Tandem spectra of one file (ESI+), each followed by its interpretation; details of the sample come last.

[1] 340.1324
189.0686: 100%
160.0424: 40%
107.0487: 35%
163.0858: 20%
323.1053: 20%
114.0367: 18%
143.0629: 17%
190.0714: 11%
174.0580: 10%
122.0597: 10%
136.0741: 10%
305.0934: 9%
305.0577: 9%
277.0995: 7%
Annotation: Tentatively CC1(C)SC(CNC(=O)C(N)c2ccc(O)cc2)NC1C(=O)O (C15H21N3O4S, [M+H]+). Likely class: Carboxylic acids and derivatives. Retention 0.8 min.
Assigned peaks: 323.1053 C15H19N2O4S+ (loss of NH3) | 305.0934 C15H17N2O3S+ (loss of H2O + NH3) | 277.0995 C14H17N2O2S+ (loss of CH5NO2) | 189.0686 C7H13N2O2S+ | 174.0580 C7H12NO2S+ | 163.0858 C9H11N2O+ | 160.0424 C6H10NO2S+ | 143.0629 C6H11N2S+ | 122.0597 C7H8NO+ | 114.0367 C5H8NS+ | 107.0487 C7H7O+
Ranked candidates for C15H21N3O4S [M+H]+: CC1(C)SC(CNC(=O)C(N)c2ccc(O)cc2)NC1C(=O)O 0.61 | not listed 0.39

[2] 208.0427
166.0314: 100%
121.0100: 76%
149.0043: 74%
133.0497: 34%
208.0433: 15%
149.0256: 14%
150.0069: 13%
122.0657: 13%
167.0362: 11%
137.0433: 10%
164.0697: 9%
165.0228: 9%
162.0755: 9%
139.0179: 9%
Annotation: Likely formula C10H9NO2S ([M+H]+, ion C10H10NO2S+). This scan alone may not settle the call. Retention 0.6 min.
Assigned peaks: 208.0433 C10H10NO2S+ (precursor) | 166.0314 C8H8NOS+ (loss of C2H2O) | 164.0697 C9H10NO2+ (loss of CS) | 149.0043 C8H5OS+ (loss of C2H5NO) | 121.0100 C7H5S+ (loss of C3H5NO2)

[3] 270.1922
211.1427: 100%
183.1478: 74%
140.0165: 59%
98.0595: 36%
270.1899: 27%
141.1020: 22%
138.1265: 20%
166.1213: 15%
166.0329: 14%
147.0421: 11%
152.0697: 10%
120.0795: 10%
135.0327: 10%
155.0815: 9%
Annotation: Likely formula C12H23N5O2 ([M+H]+, ion C12H24N5O2+). Likely class: Carboxylic acids and derivatives. Retention 0.9 min.
Assigned peaks: 270.1899 C12H24N5O2+ (precursor) | 211.1427 C11H19N2O2+ (loss of CH5N3) | 183.1478 C10H19N2O+ (loss of C2H5N3O) | 155.0815 C7H11N2O2+ | 152.0697 C8H10NO2+ | 147.0421 C7H5N3O+• | 141.1020 C7H13N2O+ | 138.1265 C9H16N+ | 120.0795 C8H10N+ | 98.0595 C5H8NO+
Ranked candidates for C12H23N5O2 [M+H]+: cyclo(L-Leu-Arg), CC(C)CC1NC(=O)C(CCCNC(=N)N)NC1=O 0.39 | CCC(C)C1NC(=O)C(CCCNC(=N)N)NC1=O (in silico) 0.05 | not listed 0.56

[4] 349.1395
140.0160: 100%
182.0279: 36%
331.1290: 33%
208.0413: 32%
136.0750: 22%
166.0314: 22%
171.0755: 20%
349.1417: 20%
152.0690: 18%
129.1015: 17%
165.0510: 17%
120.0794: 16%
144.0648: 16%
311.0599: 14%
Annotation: Best ion formula, uncertain: C17H21N2O6+. This ion alone may not settle the call. Retention 0.9 min.

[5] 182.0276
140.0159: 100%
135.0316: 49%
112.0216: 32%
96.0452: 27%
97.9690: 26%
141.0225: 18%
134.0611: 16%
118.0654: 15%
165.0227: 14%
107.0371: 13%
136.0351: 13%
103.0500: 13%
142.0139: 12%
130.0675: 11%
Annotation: Formula candidates: C8H8NO2S+, score 0.50. Under C8H8NO2S+: main product ions: 140.0159 C6H6NOS+, 118.0654 C8H8N+, 112.0216 C5H6NS+, 97.9690 C3NOS+. Precursor loses C2H2O to 140.0159. Retention 0.6 min.

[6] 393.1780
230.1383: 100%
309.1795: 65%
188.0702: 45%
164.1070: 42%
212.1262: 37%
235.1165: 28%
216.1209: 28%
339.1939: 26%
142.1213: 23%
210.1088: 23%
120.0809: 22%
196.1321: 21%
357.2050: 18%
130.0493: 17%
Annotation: By mass alone: 164.1070 C10H14NO+, 130.0493 C5H8NO3+, 120.0809 C8H10N+. Commonly read as 120.0809 (phenylalanine immonium), though other structures fit. Retention 1.1 min.

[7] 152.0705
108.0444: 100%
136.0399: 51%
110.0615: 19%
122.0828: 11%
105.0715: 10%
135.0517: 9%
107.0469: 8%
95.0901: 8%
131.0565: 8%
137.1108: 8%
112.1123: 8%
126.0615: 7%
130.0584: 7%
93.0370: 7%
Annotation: Likely formula C8H9NO2 ([M+H]+, ion C8H10NO2+). Retention 1.0 min.
Assigned peaks: 136.0399 C7H6NO2+ (loss of CH4) | 108.0444 C6H6NO+ (loss of C2H4O)

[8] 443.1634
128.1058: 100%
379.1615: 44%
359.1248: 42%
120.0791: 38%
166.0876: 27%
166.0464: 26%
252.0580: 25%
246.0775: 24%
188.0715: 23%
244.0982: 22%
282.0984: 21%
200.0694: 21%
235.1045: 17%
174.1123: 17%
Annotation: By mass alone: 174.1123 C8H16NO3+. Retention 1.1 min.

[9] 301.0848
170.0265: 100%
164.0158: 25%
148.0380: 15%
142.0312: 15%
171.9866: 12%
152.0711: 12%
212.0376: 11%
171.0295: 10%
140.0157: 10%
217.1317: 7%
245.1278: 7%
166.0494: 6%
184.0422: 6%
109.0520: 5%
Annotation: Best ion formula, uncertain: C12H17N2O5S+. Retention 0.9 min.
Assigned peaks: 212.0376 C9H10NO3S+ (loss of C3H7NO2) | 184.0422 C8H10NO2S+ | 170.0265 C7H8NO2S+ | 166.0494 C8H8NO3+ | 164.0158 C8H6NOS+ | 152.0711 C8H10NO2+ | 148.0380 C8H6NO2+ | 142.0312 C6H8NOS+ | 140.0157 C6H6NOS+

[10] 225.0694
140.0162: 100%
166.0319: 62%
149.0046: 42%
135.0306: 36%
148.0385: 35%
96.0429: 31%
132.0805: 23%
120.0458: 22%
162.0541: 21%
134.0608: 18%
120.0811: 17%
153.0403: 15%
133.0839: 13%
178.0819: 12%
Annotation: Best ion formula, uncertain: C10H13N2O2S+. This ion alone may not settle the call. Retention 0.6 min.
Assigned peaks: 166.0319 C8H8NOS+ (loss of C2H5NO) | 162.0541 C9H8NO2+ (loss of CH5NS) | 149.0046 C8H5OS+ (loss of C2H8N2O) | 148.0385 C8H6NO2+ (loss of C2H7NS) | 140.0162 C6H6NOS+ (loss of C4H7NO) | 135.0306 C7H5NO2+• | 132.0805 C9H10N+ (loss of CH3NO2S) | 120.0811 C8H10N+

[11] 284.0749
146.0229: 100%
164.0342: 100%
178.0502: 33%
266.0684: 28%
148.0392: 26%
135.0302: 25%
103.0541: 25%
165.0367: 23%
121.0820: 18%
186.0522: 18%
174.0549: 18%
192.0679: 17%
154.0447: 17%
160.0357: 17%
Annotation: Formula candidates: C12H14NO7+, score 0.46. By mass alone: 103.0541 C8H7+. Retention 1.0 min.

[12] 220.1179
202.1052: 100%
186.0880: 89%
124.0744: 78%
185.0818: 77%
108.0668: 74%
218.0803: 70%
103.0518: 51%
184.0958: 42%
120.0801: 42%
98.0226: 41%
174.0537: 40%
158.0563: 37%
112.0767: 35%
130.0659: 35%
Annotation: Best ion formula, uncertain: C9H18NO5+. Retention 0.7 min.

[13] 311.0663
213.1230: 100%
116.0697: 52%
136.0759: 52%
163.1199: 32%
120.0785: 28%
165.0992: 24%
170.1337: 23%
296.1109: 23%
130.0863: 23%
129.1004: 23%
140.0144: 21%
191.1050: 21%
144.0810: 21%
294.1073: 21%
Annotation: The ion is C16H11N2O5+. This ion alone may not settle the call. Much of the strong signal is not assigned to this ion. Retention 0.9 min.

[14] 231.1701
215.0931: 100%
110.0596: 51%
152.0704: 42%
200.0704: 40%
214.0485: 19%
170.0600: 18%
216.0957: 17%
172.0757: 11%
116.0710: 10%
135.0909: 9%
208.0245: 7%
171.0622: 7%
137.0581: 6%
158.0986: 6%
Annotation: Best ion formula, uncertain: C11H23N2O3+. This scan alone may not settle the call. Much of the strong signal is not assigned to this ion. Retention 0.8 min.

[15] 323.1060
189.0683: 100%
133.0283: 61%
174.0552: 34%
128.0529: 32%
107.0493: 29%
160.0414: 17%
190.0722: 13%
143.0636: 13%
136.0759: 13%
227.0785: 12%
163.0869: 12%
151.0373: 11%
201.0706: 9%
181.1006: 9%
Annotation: Best ion formula, uncertain: C15H19N2O4S+. This ion alone may not settle the call. Retention 0.8 min.
Assigned peaks: 189.0683 C7H13N2O2S+ | 174.0552 C10H8NO2+ | 163.0869 C9H11N2O+ | 160.0414 C6H10NO2S+ | 143.0636 C6H11N2S+ | 136.0759 C8H10NO+ | 133.0283 C8H5O2+ | 128.0529 C6H10NS+ | 107.0493 C7H7O+

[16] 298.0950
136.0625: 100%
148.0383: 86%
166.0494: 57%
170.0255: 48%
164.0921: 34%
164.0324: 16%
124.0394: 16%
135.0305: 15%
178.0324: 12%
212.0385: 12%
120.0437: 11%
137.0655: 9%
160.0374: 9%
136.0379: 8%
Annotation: Best ion formula, uncertain: C11H16N5O3S+. This scan alone may not settle the call. Retention 1.1 min.
Assigned peaks: 178.0324 C9H8NOS+ | 170.0255 C5H6N4OS+• | 166.0494 C8H8NO3+ | 164.0921 C7H10N5+ | 164.0324 C6H4N4O2+• | 148.0383 C8H6NO2+ | 136.0625 C7H8N2O+• | 135.0305 C5H3N4O+ | 124.0394 C6H6NO2+ | 120.0437 C7H6NO+

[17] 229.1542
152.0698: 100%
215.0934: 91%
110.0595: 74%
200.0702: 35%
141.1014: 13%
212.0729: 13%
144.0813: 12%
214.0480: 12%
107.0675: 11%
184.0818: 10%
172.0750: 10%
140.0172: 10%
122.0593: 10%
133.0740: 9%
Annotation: Best ion formula, uncertain: C11H21N2O3+. Retention 0.7 min.
Assigned peaks: 152.0698 C8H10NO2+ (loss of C3H11NO) | 144.0813 C10H10N+ (loss of CH11NO3) | 141.1014 C7H13N2O+ (loss of C4H8O2) | 122.0593 C7H8NO+ | 110.0595 C6H8NO+

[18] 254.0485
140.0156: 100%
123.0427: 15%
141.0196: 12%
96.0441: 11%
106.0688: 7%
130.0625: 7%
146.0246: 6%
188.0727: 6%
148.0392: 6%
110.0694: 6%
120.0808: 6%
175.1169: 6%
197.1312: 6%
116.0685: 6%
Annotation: Best ion formula, uncertain: C11H12NO4S+. Retention 0.6 min.
Assigned peaks: 148.0392 C8H6NO2+ | 140.0156 C6H6NOS+ | 120.0808 C8H10N+ | 96.0441 C5H6NO+

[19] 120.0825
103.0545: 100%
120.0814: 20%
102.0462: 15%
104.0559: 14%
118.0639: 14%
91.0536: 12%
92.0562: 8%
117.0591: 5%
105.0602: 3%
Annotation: By mass alone: 103.0545 C8H7+. Retention 0.5 min.

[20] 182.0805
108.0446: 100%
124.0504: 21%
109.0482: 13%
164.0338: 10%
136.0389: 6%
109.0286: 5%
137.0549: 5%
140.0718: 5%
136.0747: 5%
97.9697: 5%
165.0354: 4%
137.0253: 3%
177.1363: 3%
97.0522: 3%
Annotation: Likely formula C9H11NO3 ([M+H]+, ion C9H12NO3+). Retention 1.1 min.
Assigned peaks: 136.0747 C8H10NO+ (loss of CH2O2) | 136.0389 C7H6NO2+ (loss of C2H6O) | 109.0286 C6H5O2+ (loss of C3H7NO) | 108.0446 C6H6NO+ (loss of C3H6O2)

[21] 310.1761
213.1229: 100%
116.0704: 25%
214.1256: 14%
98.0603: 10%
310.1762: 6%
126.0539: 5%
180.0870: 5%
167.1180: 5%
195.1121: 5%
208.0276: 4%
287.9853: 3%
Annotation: Formula candidates: C15H24N3O4+, score 0.42. By mass alone: 167.1180 C9H15N2O+, 116.0704 C5H10NO2+, 98.0603 C5H8NO+. Retention 0.6 min.

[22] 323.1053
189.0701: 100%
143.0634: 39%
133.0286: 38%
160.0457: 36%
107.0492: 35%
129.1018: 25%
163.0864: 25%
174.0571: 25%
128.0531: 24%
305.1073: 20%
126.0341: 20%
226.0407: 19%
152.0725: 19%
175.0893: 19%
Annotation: Best ion formula, uncertain: C15H19N2O4S+. This scan alone may not settle the call. Retention 0.7 min.

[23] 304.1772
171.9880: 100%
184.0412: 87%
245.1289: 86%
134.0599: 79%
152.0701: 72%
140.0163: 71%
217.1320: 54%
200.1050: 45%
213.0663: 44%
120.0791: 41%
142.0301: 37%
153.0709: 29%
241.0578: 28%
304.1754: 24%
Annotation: Unassigned. Retention 1.0 min.

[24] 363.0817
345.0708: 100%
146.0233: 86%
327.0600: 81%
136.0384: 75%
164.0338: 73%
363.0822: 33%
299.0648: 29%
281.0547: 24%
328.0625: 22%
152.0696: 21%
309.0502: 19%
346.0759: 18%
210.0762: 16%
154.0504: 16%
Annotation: Formula candidates: C17H16FN2O4S+, score 0.55. The first would be C17H15FN2O4S as [M+H]+. Under C17H16FN2O4S+: fragments: 345.0708 C17H14FN2O3S+, 327.0600 C17H12FN2O2S+, 309.0502 C17H10FN2OS+, 299.0648 C16H12FN2OS+, 210.0762 C10H12NO4+, 164.0338 C8H6NO3+, 152.0696 C8H10NO2+, 136.0384 C7H6NO2+. Precursor loses H2O to 345.0708, 2 H2O to 327.0600, 3 H2O to 309.0502, CH2O2 + H2O to 299.0648. Retention 0.8 min.

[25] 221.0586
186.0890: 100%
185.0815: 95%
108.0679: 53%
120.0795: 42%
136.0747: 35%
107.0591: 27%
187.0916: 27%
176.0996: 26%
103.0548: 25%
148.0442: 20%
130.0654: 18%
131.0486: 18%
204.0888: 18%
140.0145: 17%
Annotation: Best ion formula, uncertain: C10H10ClN4+. Retention 0.7 min.

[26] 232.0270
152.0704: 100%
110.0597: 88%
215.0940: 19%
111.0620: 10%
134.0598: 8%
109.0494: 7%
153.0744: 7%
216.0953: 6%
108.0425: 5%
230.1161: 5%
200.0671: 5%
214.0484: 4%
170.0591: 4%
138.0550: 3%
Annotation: [M+H]+ of C8H9NO5S, probably Paracetamol sulfate, CC(=O)Nc1ccc(OS(=O)(=O)O)cc1. Likely class: Organic sulfuric acids and derivatives. Retention 0.7 min.
Assigned peaks: 152.0704 C8H10NO2+ (*Oc1ccc(NC(C)=O)cc1) | 134.0598 C8H8NO+ (*c1ccc(NC(C)=O)cc1) | 110.0597 C6H8NO+
Ranked candidates for C8H9NO5S [M+H]+: Paracetamol sulfate, CC(=O)Nc1ccc(OS(=O)(=O)O)cc1 0.73 | not listed 0.27

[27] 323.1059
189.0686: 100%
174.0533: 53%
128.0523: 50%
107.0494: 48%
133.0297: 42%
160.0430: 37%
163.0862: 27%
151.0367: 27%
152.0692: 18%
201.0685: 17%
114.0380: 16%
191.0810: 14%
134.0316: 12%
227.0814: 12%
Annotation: Best ion formula, uncertain: C15H19N2O4S+. This ion alone may not settle the call. Retention 0.8 min.
Assigned peaks: 227.0814 C13H11N2O2+ (loss of C2H8O2S) | 201.0685 C8H13N2O2S+ | 191.0810 C10H11N2O2+ | 189.0686 C7H13N2O2S+ | 163.0862 C9H11N2O+ | 160.0430 C6H10NO2S+ | 128.0523 C6H10NS+ | 107.0494 C7H7O+

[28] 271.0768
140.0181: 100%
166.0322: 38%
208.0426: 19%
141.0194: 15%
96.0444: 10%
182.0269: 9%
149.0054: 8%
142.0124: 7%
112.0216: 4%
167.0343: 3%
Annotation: No confident match or formula. Retention 0.6 min.

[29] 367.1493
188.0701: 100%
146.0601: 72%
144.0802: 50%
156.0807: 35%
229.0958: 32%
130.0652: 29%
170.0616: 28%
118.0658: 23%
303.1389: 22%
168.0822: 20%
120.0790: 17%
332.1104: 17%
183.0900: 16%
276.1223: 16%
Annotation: Tentatively 1-beta-D-Glucopyranosyl-L-tryptophan, NC(Cc1cn(C2OC(CO)C(O)C(O)C2O)c2ccccc12)C(=O)O (C17H22N2O7, [M+H]+). Likely class: Nucleoside and nucleotide analogues. Retention 1.0 min.
Assigned peaks: 332.1104 C17H18NO6+ (loss of H2O + NH3) | 276.1223 C15H18NO4+ (loss of C2H5NO3) | 229.0958 C13H13N2O2+ | 188.0701 C11H10NO2+ | 156.0807 C11H10N+ | 146.0601 C9H8NO+ | 144.0802 C10H10N+ | 130.0652 C9H8N+ | 118.0658 C8H8N+
Ranked candidates for C17H22N2O7 [M+H]+: 1-beta-D-Glucopyranosyl-L-tryptophan, NC(Cc1cn(C2OC(CO)C(O)C(O)C2O)c2ccccc12)C(=O)O 0.67 | Tryptophan 2-C-mannoside, NC(Cc1c(C2OC(CO)C(O)C(O)C2O)[nH]c2ccccc12)C(=O)O 0.09 | not listed 0.24

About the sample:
Organisms in the study include: Homo sapiens, Rattus norvegicus
Instrument: maXis
Preparation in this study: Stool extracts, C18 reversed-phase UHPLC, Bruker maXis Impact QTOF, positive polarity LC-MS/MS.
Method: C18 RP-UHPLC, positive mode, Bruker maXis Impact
Material: stool
Dataset: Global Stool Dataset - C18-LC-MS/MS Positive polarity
Keywords: Stool
